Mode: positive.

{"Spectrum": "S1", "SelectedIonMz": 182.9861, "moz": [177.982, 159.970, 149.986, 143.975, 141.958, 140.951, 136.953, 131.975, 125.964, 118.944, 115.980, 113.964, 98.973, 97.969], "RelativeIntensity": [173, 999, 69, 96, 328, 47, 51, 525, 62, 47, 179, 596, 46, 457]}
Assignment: Reads as inorganic or metal-containing ion. Confidence 0.80. RT 628 s.

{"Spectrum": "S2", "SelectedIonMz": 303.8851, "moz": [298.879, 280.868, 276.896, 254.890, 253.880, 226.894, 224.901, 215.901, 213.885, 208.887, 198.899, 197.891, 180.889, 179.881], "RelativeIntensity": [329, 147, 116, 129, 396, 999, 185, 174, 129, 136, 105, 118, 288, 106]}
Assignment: Reads as inorganic or metal-containing ion. Confidence 0.80. RT 624 s.

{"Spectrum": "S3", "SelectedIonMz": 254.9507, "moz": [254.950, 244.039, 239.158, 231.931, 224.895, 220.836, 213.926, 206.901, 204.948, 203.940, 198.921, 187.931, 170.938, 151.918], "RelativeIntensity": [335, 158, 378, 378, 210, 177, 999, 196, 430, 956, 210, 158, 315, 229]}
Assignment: Ion formula probably C7H6Cl3N2O2+. This scan alone may not settle the call. Some main peaks are unassigned, so the spectrum may be mixed. RT 627 s.

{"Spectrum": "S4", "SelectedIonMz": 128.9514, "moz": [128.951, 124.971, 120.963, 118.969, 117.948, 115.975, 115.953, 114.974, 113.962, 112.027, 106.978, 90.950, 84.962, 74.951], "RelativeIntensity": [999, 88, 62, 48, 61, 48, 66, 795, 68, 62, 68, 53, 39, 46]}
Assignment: Composition C2H3Cl2O2+; not identified further. This scan alone may not settle the call. RT 624 s.

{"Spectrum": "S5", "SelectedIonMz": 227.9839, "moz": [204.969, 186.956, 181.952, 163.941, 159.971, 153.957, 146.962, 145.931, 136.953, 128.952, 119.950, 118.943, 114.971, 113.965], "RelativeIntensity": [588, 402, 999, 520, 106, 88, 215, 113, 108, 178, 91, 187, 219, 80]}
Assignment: Reads as inorganic or metal-containing ion. Confidence 0.80. RT 624 s.

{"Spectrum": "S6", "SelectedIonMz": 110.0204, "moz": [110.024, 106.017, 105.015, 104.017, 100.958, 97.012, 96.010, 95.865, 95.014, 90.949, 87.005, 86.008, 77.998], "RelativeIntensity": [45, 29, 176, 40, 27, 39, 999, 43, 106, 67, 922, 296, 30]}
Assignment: Reads as magnesium adduct ion (MgC2H4N3O+). This scan alone may not settle the call. Confidence 0.90. RT 629 s.

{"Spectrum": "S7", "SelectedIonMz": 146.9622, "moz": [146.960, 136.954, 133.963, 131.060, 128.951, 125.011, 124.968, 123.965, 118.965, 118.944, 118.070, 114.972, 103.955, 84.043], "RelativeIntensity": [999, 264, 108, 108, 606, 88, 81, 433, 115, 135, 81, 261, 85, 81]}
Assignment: Reads as inorganic or metal-containing ion. Confidence 0.80. RT 624 s.

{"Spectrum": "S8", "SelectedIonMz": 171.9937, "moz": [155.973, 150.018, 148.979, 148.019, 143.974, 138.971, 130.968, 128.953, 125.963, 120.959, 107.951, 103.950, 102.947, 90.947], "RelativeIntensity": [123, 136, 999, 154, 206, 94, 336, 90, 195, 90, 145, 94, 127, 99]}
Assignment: Reads as inorganic or metal-containing ion. This scan alone may not settle the call. Confidence 0.78. RT 630 s.

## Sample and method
Organism: Homo sapiens
Instrument: maXis
Run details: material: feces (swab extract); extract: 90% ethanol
Project: AMG 500 09202016
